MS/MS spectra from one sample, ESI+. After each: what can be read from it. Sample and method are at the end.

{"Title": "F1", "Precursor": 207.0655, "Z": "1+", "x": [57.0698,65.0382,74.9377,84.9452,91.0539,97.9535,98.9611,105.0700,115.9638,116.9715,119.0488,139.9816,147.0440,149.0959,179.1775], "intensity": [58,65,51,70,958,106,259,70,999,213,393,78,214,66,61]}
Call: Ion formula C11H11O4+; adduct and structure open. Much of the strong signal is not assigned to this ion. Elutes at 5.9 min.

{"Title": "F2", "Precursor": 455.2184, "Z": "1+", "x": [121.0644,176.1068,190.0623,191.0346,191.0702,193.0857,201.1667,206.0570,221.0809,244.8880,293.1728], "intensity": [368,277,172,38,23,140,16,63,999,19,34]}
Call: Ion C25H31N2O6+, likely [M+H]+ of C25H30N2O6; structure open. Elutes at 6.0 min.
Peak formulas, by exact mass: m/z 221.0809 C12H13O4+; m/z 193.0857 C11H13O3+; m/z 190.0623 C11H10O3+•; m/z 176.1068 C11H14NO+; m/z 121.0644 C8H9O+

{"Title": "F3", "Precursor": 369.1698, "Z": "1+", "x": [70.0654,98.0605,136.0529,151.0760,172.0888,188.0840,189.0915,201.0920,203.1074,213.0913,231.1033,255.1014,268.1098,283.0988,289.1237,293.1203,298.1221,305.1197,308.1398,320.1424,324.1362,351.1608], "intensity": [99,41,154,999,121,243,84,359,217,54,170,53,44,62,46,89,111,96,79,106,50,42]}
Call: Tentative composition C22H25O5+. This ion alone may not settle the call. Elutes at 6.0 min.

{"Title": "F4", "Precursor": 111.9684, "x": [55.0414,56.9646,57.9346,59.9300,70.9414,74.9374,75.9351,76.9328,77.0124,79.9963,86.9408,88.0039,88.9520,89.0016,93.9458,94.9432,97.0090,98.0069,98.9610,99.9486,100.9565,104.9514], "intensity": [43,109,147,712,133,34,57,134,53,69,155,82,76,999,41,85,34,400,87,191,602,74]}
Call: Likely inorganic or metal-containing ion. Elutes at 6.1 min.

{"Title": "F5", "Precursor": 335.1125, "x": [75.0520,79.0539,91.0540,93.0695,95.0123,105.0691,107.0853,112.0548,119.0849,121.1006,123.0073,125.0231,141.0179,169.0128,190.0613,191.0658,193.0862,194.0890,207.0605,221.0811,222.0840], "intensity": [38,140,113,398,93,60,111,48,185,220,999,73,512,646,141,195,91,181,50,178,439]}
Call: Tentative composition C17H19O7+. Elutes at 6.2 min.
Peak formulas, by exact mass: m/z 221.0811 C12H13O4+; m/z 193.0862 C11H13O3+; m/z 190.0613 C11H10O3+•; m/z 169.0128 C7H5O5+; m/z 141.0179 C6H5O4+; m/z 125.0231 C6H5O3+; m/z 121.1006 C9H13+; m/z 119.0849 C9H11+; m/z 107.0853 C8H11+; m/z 105.0691 C8H9+; m/z 95.0123 C5H3O2+; m/z 93.0695 C7H9+; m/z 91.0540 C7H7+; m/z 79.0539 C6H7+

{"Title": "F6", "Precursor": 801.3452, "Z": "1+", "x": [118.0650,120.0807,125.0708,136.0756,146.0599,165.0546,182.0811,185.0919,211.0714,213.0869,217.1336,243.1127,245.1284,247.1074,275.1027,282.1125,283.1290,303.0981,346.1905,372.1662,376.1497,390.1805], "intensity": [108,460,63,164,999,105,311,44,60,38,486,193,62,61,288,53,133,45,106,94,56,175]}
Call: Low-mass fragments fit 136.0756 C8H10NO+, 125.0708 C6H9N2O+, 120.0807 C8H10N+, 118.0650 C8H8N+. Elutes at 6.2 min.

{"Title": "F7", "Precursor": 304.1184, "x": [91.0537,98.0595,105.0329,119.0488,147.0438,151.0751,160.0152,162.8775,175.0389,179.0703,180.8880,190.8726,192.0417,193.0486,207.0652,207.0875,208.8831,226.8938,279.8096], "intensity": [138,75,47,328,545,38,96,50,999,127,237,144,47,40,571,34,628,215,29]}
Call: Tentative composition C16H18NO5+. Elutes at 6.3 min.
Peak formulas, by exact mass: m/z 207.0652 C11H11O4+ (loss of C5H7NO); m/z 193.0486 C10H9O4+; m/z 179.0703 C10H11O3+; m/z 175.0389 C10H7O3+; m/z 147.0438 C9H7O2+; m/z 119.0488 C8H7O+; m/z 105.0329 C7H5O+; m/z 98.0595 C5H8NO+; m/z 91.0537 C7H7+

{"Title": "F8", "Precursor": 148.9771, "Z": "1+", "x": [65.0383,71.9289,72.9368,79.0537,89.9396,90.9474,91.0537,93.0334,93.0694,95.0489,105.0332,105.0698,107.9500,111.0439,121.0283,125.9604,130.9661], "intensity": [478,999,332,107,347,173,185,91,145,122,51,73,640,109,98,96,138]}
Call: Likely inorganic or metal-containing ion. Elutes at 6.3 min.

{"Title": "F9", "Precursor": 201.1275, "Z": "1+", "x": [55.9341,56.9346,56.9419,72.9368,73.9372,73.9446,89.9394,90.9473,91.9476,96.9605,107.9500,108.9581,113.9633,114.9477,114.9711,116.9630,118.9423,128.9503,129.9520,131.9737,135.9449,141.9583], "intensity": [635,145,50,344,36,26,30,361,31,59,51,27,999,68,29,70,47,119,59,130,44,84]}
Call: Likely inorganic or metal-containing ion. Elutes at 6.4 min.

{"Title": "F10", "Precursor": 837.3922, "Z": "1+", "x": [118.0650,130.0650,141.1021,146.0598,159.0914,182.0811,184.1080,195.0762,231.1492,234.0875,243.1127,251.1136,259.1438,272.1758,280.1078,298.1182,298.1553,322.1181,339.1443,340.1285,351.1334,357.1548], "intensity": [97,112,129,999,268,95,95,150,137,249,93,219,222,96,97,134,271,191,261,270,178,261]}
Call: Low-mass fragments fit 159.0914 C10H11N2+, 141.1021 C7H13N2O+, 130.0650 C9H8N+, 118.0650 C8H8N+. Elutes at 6.4 min.

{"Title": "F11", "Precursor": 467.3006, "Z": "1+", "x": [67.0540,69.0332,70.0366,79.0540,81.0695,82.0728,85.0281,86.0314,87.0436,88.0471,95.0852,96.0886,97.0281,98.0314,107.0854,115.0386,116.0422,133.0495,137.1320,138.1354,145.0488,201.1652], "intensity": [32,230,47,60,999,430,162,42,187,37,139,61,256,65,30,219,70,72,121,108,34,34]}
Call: Tentative composition C26H43O7+. Elutes at 6.5 min.
Peak formulas, by exact mass: m/z 137.1320 C10H17+; m/z 133.0495 C5H9O4+; m/z 115.0386 C5H7O3+; m/z 97.0281 C5H5O2+; m/z 95.0852 C7H11+; m/z 87.0436 C4H7O2+; m/z 85.0281 C4H5O2+; m/z 81.0695 C6H9+; m/z 79.0540 C6H7+; m/z 69.0332 C4H5O+

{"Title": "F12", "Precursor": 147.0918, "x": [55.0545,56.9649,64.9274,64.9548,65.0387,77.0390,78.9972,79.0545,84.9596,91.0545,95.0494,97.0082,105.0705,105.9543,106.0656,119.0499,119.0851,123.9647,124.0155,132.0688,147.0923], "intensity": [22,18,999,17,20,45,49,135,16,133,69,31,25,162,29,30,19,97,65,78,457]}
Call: Tentative composition C9H11N2+. The call may need more than this one scan. Much of the strong signal is not assigned to this ion. Elutes at 6.6 min.

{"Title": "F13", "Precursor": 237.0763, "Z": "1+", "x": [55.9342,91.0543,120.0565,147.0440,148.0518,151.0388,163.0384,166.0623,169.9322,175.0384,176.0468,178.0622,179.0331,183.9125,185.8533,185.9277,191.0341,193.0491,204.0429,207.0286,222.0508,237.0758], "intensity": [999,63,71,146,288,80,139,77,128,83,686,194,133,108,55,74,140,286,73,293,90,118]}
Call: Ion formula C12H13O5+; adduct and structure open. Class: Coumarins and derivatives. Elutes at 6.6 min.
Peak formulas, by exact mass: m/z 237.0758 C12H13O5+ precursor; m/z 207.0286 C10H7O5+ (loss of C2H6); m/z 193.0491 C10H9O4+ (loss of C2H4O); m/z 191.0341 C10H7O4+ (loss of C2H6O); m/z 179.0331 C9H7O4+ (loss of C3H6O); m/z 178.0622 C10H10O3+•; m/z 176.0468 C10H8O3+•; m/z 175.0384 C10H7O3+ (loss of C2H6O2); m/z 163.0384 C9H7O3+ (loss of C3H6O2); m/z 151.0388 C8H7O3+ (loss of C4H6O2); m/z 148.0518 C9H8O2+•; m/z 147.0440 C9H7O2+ (loss of C3H6O3); m/z 91.0543 C7H7+

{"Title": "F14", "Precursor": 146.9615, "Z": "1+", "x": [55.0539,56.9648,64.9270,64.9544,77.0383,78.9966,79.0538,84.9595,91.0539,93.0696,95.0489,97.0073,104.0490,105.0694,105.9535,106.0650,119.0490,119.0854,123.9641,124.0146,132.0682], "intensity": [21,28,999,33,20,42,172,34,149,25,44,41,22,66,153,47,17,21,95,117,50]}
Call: Not annotated. Elutes at 6.6 min.

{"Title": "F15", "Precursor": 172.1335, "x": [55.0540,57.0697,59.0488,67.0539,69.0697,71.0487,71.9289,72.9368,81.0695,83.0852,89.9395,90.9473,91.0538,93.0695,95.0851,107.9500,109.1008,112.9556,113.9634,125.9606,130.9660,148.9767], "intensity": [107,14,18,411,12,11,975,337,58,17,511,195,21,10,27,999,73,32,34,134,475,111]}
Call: Tentative composition C9H18NO2+. This ion alone may not settle the call. Much of the strong signal is not assigned to this ion. Elutes at 6.7 min.

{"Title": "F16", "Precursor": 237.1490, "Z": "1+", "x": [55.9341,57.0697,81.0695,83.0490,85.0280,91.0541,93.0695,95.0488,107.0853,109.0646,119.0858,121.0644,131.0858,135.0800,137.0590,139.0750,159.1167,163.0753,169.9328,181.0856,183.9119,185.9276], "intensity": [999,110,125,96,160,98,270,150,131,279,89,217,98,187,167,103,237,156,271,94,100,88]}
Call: Ion C14H21O3+, likely [M+H]+ of C14H20O3; structure open. Elutes at 6.7 min.
Peak formulas, by exact mass: m/z 181.0856 C10H13O3+ (loss of C4H8); m/z 163.0753 C10H11O2+ (loss of C4H10O); m/z 159.1167 C12H15+ (loss of C2H6O3); m/z 139.0750 C8H11O2+ (loss of C6H10O); m/z 137.0590 C8H9O2+; m/z 135.0800 C9H11O+; m/z 131.0858 C10H11+; m/z 121.0644 C8H9O+; m/z 119.0858 C9H11+; m/z 109.0646 C7H9O+; m/z 107.0853 C8H11+; m/z 95.0488 C6H7O+; m/z 93.0695 C7H9+; m/z 91.0541 C7H7+; m/z 85.0280 C4H5O2+; m/z 83.0490 C5H7O+; m/z 81.0695 C6H9+; m/z 57.0697 C4H9+

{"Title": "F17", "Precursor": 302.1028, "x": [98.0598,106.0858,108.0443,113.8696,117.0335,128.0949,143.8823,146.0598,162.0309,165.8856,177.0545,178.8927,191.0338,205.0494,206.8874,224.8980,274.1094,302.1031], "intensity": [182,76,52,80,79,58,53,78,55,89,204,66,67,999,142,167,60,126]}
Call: Ion C16H16NO5+, likely [M+H]+ of C16H15NO5; structure open. Elutes at 6.8 min.
Chance of each structure for C16H15NO5 [M+H]+: COc1cc(C=CC(=O)N2CCC=CC2=O)cc2c1OCO2 (0.45); none of these (0.55)
Peak formulas, by exact mass: m/z 302.1031 C16H16NO5+ precursor; m/z 205.0494 C11H9O4+ (loss of C5H7NO); m/z 191.0338 C10H7O4+; m/z 177.0545 C10H9O3+; m/z 146.0598 C9H8NO+; m/z 117.0335 C8H5O+; m/z 108.0443 C6H6NO+; m/z 98.0598 C5H8NO+

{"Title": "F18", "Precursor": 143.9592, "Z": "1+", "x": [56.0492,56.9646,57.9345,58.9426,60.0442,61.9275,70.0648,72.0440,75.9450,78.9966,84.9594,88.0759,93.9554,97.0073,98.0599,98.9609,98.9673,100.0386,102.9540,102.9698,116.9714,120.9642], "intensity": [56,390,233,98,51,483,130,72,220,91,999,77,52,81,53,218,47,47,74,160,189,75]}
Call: Likely inorganic or metal-containing ion. Elutes at 6.9 min.

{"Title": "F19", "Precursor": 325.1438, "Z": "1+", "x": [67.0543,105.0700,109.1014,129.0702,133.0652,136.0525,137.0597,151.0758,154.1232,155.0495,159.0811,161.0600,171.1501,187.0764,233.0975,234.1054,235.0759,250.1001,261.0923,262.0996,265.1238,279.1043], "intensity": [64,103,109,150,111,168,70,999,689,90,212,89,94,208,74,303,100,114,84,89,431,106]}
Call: Tentative composition C20H21O4+. May be an in-source fragment. Elutes at 6.9 min.

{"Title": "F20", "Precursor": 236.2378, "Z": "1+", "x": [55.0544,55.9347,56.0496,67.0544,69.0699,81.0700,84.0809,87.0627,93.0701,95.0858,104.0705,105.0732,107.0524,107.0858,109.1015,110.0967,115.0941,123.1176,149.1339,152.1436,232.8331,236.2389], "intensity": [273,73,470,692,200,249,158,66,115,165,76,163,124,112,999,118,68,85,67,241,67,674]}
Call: Ranked ion formulas (unconfirmed): C16H30N+ (score 0.80, explains 67%). If C16H30N+: assigned ions: 152.1436 C10H18N+, 110.0967 C7H12N+, 109.1015 C8H13+, 107.0858 C8H11+, 95.0858 C7H11+, 93.0701 C7H9+, 84.0809 C5H10N+, 81.0700 C6H9+, 69.0699 C5H9+, 67.0544 C5H7+, 56.0496 C3H6N+, 55.0544 C4H7+. Elutes at 6.9 min.

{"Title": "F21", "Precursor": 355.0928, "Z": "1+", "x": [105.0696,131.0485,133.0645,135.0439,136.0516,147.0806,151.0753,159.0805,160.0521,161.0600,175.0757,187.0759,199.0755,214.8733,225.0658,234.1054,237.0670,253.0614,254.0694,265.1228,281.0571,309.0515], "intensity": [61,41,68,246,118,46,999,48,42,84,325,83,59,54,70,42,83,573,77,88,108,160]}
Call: Likely calcium adduct ion: CaC12H19N4O6+. Elutes at 6.9 min.

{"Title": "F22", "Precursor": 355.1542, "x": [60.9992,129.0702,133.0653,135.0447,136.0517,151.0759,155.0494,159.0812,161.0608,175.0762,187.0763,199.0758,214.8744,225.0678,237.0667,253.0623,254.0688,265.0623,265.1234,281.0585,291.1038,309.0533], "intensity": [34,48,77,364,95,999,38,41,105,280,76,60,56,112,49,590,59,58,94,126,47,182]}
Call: Ion formula C21H23O5+; adduct and structure open. A better scan would help confirm this. Elutes at 6.9 min.

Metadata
Sample origin: Piper fimbriulatum
Preparation in this study: Plant extracts analysed by untargeted LC-MS/MS on an Orbitrap ID-X; injection volume 1 uL for samples, 10 uL for blanks.
Sample metadata: method: Orbitrap ID-X, LC-MS/MS
Study: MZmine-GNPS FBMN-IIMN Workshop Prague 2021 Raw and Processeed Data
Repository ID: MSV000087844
